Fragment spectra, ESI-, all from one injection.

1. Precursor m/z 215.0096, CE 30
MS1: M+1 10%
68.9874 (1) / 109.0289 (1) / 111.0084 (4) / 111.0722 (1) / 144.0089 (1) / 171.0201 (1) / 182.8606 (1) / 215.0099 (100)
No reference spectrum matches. No formula scored well. Losses from the precursor: CO2 to 171.0201. Observed at 18.1 min.

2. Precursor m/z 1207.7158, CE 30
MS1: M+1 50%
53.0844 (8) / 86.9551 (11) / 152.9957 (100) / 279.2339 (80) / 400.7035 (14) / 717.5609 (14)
Best ion formula, uncertain: C63H110NaO16P2-. Another ion of the same compound would help confirm this. Observed at 19.5 min.

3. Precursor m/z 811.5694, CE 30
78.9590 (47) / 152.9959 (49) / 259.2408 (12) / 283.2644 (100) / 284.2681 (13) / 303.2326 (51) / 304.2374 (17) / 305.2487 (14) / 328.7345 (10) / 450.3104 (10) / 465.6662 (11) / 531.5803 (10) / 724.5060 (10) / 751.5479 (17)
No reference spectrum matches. No formula scored well. Losses from the precursor: C2H4O2 to 751.5479. Observed at 18.1 min.

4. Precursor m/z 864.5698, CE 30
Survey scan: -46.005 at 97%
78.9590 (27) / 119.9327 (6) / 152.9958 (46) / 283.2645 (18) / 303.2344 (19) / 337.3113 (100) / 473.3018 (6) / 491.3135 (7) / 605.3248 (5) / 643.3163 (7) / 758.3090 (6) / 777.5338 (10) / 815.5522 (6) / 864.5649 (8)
The ion is C45H84O13P-. Class: Glycerophospholipids. What was isolated is the M+1 isotope of that ion. Observed at 18.6 min.

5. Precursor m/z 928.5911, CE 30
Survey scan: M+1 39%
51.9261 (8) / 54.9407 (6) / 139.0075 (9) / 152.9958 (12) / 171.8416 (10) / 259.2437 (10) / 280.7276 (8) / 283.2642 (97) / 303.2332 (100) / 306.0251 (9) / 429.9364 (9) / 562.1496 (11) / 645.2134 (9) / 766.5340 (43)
[M-H]- of C49H88NO13P; a weak lead is CCCCCC=CCC=CCC=CCC=CCCCC(=O)OC(COC(=O)CCCCCCCCCCCCCCCCC)COP(=O)(O)OCCNCC1(O)OCC(O)C(O)C1O or something close to it. Observed at 18.3 min.
Peaks:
152.9958 = C3H6O5P-
259.2437 = C19H31-
283.2642 = C18H35O2-
303.2332 = C20H31O2-
306.0251 = C13H8NO8-
Ranked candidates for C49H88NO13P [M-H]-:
CCCCCC=CCC=CCC=CCC=CCCCC(=O)OC(COC(=O)CCCCCCCCCCCCCCCCC)COP(=O)(O)OCCNCC1(O)OCC(O)C(O)C1O: 54%
other: 46%

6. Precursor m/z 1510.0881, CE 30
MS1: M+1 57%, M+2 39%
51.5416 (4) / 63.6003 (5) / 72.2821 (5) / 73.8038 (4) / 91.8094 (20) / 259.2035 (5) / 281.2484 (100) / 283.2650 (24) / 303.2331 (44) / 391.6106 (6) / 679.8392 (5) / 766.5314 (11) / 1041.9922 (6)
Best ion formula, uncertain: C84H155N2O16P2-. Observed at 18.9 min.
Peaks:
259.2035 = C13H27N2O3-
281.2484 = C18H33O2-
283.2650 = C18H35O2-
303.2331 = C20H31O2-

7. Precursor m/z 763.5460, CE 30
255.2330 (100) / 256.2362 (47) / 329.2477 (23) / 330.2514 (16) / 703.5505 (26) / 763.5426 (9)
Best ion formula, uncertain: C44H77NO7P-. The spectrum may be mixed. Observed at 19.0 min.

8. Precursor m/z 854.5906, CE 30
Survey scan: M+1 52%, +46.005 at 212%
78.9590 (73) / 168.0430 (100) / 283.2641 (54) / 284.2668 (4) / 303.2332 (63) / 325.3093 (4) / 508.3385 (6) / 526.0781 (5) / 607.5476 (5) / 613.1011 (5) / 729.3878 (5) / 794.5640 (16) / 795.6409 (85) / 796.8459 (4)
Ion C47H85NO10P-, likely [M+HCOO]- of C46H84NO8P; structure open. Class: Glycerophospholipids. Observed at 19.8 min.
Peaks:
78.9590 = O3P-
168.0430 = C4H11NO4P-
283.2641 = C18H35O2-
303.2332 = C20H31O2-

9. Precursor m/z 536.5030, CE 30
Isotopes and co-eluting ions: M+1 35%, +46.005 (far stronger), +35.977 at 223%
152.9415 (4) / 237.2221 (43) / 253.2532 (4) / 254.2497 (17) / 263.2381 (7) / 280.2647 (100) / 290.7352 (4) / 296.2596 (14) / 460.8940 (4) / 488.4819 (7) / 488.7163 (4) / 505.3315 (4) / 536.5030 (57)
Tentatively the lipid Cer 34:1;O2 (C34H67NO3, [M-H]-). Observed at 19.2 min.
Peaks:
237.2221 = C16H29O-
253.2532 = C17H33O-
254.2497 = C16H32NO-
263.2381 = C18H31O-
280.2647 = C18H34NO-
296.2596 = C18H34NO2-
536.5030 = C34H66NO3- (precursor)

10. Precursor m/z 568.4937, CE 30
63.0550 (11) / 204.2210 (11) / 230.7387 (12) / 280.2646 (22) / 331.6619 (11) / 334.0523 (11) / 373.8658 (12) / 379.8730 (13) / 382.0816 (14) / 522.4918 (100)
Best ion formula, uncertain: C34H66NO5-. Observed at 18.4 min.

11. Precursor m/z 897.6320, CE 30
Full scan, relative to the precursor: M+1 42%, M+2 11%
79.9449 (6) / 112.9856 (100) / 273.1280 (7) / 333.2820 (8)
Best ion formula, uncertain: C47H91N2NaO10P-. Another ion of the same compound would help confirm this. Observed at 19.9 min.
Peaks:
112.9856 = C2H2NaO4-
273.1280 = C20H17O-

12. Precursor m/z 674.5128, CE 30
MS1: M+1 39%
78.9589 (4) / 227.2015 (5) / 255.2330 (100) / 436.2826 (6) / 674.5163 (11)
Ion C37H73NO7P-, likely [M-H]- of C37H74NO7P; structure open. Observed at 19.5 min.
Peaks:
78.9589 = O3P-
227.2015 = C14H27O2-
255.2330 = C16H31O2-
436.2826 = C21H43NO6P-
674.5163 = C37H73NO7P- (precursor)

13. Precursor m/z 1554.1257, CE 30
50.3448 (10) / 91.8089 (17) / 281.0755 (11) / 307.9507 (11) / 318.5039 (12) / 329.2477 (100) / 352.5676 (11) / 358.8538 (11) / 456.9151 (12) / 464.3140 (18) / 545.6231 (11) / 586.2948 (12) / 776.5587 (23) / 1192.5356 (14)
The ion is C90H159N2O14P2-. Another ion of the same compound would help confirm this. Observed at 20.1 min.
Peaks:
281.0755 = C5H18N2O9P-
329.2477 = C22H33O2-
464.3140 = C23H47NO6P-

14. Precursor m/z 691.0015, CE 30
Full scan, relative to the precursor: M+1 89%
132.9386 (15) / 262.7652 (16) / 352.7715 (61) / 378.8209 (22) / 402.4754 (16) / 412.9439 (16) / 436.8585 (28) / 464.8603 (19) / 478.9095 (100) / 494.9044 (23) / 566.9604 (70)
Reads as inorganic or metal-containing ion. Observed at 19.4 min.

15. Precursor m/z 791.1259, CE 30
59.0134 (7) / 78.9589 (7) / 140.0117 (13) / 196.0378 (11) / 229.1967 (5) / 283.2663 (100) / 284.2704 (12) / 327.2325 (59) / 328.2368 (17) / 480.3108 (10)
Reads as multiply charged ion. Another ion of the same compound would help confirm this. The spectrum may be mixed. Observed at 18.5 min.

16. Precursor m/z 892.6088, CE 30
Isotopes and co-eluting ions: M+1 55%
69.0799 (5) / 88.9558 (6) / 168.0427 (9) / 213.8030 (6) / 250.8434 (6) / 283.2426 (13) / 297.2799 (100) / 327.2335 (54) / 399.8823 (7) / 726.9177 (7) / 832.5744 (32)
Best ion formula, uncertain: C50H87NO10P-. Observed at 18.7 min.
Peaks:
168.0427 = C4H11NO4P-
283.2426 = C21H31-
297.2799 = C19H37O2-
327.2335 = C22H31O2-

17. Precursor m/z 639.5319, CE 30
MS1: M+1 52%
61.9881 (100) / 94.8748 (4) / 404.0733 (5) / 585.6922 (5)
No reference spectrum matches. Tentative formulas, best first: C37H71N2O6- (41% of fragment height). Observed at 20.1 min.

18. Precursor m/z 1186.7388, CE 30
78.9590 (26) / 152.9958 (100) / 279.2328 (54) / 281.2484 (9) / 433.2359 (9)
Best ion formula, uncertain: C63H111O16P2-. What was isolated is the M+1 isotope of that ion. Observed at 20.2 min.

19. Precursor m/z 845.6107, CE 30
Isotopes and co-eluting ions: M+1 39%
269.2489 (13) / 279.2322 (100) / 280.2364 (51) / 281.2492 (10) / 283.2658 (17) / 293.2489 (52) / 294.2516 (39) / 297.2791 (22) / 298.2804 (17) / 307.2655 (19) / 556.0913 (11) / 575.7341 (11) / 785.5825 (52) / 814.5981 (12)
Best ion formula, uncertain: C46H87NO10P-. Observed at 19.3 min.

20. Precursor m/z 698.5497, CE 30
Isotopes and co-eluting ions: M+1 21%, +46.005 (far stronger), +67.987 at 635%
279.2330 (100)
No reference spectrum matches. Tentative formulas, best first: C40H77NO6P- (56% of fragment height). The first would be C40H78NO6P as [M-H]-. Observed at 20.2 min.

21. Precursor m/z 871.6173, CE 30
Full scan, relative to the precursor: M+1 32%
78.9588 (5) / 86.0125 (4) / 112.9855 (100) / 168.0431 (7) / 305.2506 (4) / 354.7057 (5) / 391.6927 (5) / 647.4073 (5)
Best ion formula, uncertain: C45H89N2NaO10P-. Another ion of the same compound would help confirm this. Observed at 19.7 min.
Peaks:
78.9588 = O3P-
112.9855 = C2H2NaO4-

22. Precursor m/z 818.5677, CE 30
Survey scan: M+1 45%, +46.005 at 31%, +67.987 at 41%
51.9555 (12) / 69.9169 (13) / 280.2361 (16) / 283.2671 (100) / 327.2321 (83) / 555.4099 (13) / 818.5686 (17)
The ion is C47H81NO8P-. This scan alone may not settle the call. Some main peaks are unassigned, so the spectrum may be mixed. Observed at 18.1 min.

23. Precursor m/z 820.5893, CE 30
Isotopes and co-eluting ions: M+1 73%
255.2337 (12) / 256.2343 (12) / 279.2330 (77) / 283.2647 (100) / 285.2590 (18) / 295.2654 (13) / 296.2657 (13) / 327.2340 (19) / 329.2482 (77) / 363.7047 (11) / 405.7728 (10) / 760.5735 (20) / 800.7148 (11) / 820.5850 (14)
Ion C47H83NO8P-, likely [M-H]- of C47H84NO8P; structure open. Observed at 18.9 min.
Peaks:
255.2337 = C16H31O2-
279.2330 = C18H31O2-
283.2647 = C18H35O2-
285.2590 = C21H33-
329.2482 = C22H33O2-
820.5850 = C47H83NO8P- (precursor)
Ranked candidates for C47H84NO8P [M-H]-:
CCCCCC=CCC=CCC=CCC=CCC=CCCC(=O)OCC(COP(=O)(O)OCCN(C)C)OC(=O)CCCCCCCCCCCCCCCCC: 22%
CCCCCC=CCC=CCC=CCC=CCC=CCCC(=O)OC(COC(=O)CCCCCCCCCCCCCCCCC)COP(=O)(O)OCCN(C)C: 17%
other: 61%

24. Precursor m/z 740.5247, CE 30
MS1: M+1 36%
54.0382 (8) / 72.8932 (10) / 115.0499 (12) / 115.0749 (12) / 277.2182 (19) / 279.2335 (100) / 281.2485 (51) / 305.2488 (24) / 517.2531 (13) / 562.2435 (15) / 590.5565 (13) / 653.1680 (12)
Tentatively the lipid PE 36:3 (C41H76NO8P, [M-H]-). Observed at 18.7 min.
Peaks:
277.2182 = C18H29O2-
279.2335 = C18H31O2-
281.2485 = C18H33O2-
305.2488 = C20H33O2-

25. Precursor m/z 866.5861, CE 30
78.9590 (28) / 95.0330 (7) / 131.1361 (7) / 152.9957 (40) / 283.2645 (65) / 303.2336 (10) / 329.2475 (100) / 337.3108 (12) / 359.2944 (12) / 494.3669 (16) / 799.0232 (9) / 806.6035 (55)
Tentatively the lipid PI 36:0 (C45H87O13P, [M-H]-). What was isolated is the M+1 isotope of that ion. Observed at 19.3 min.

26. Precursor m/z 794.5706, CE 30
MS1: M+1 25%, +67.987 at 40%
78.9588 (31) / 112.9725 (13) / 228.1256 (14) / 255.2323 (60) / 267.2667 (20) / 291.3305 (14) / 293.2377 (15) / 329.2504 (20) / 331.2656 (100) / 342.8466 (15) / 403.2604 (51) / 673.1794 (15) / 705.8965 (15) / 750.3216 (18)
Best ion formula, uncertain: C45H81NO8P-. Observed at 17.9 min.

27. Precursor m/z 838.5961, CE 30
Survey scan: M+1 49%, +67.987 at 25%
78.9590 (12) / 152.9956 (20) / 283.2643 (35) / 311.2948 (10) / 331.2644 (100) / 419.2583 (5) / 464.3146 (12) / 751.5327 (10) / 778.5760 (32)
Ion C47H85NO9P-, likely [M+HCOO]- of C46H84NO7P; structure open. Observed at 18.7 min.
Peaks:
78.9590 = O3P-
152.9956 = C3H6O5P-
283.2643 = C18H35O2-
311.2948 = C20H39O2-
331.2644 = C22H35O2-
419.2583 = C28H35O3-
464.3146 = C23H47NO6P-
778.5760 = C45H81NO7P- (loss of C2H4O2)

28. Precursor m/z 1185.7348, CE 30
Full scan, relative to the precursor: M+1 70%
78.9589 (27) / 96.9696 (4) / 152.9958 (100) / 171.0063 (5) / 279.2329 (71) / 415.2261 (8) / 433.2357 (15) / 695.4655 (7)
Ion C63H111O16P2-, likely [M-H]- of C63H112O16P2; structure open. Observed at 19.5 min.
Peaks:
78.9589 = O3P-
96.9696 = H2O4P-
152.9958 = C3H6O5P-
171.0063 = C3H8O6P-
279.2329 = C18H31O2-
415.2261 = C21H36O6P-
433.2357 = C21H38O7P-
695.4655 = C39H68O8P-
Ranked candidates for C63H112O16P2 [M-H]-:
CCCCCC=CCC=CCCCCCCCC(=O)OCC(O)COP(=O)(O)OCC(O)COP(=O)(O)OCC(COC(=O)CCCCCCCC=CCC=CCCCCC)OC(=O)CCCCCCCC=CCC=CCCCCC: 43%
1,2,2'-trilinoleoyl-,1'-monolysocardiolipin, CCCCCC=CCC=CCCCCCCCC(=O)OCC(COP(=O)(O)OCC(O)COP(=O)(O)OCC(CO)OC(=O)CCCCCCCC=CCC=CCCCCC)OC(=O)CCCCCCCC=CCC=CCCCCC: 15%
other: 42%

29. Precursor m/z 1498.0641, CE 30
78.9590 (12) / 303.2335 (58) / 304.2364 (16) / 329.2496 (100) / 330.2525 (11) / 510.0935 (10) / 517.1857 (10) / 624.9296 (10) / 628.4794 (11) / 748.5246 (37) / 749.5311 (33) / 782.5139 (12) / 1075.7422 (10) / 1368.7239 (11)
Likely the lipid PE O-38:6 (C43H76NO7P, [2M-H]-). Another ion of the same compound would help confirm this. Observed at 18.2 min.
Peaks:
78.9590 = O3P-
303.2335 = C20H31O2-

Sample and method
Acquired on: Thermo Q Exactive Orbitrap
Study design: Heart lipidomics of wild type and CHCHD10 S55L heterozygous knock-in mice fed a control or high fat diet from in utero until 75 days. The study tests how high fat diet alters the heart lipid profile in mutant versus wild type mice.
Method: negative mode
Run type: pooled QC
Sample: material: Heart; treatment: High Fat Diet; chromatography: Reversed phase; Imtakt Cadenza CD-C18 (150 x 2.1mm, 3um)
Project: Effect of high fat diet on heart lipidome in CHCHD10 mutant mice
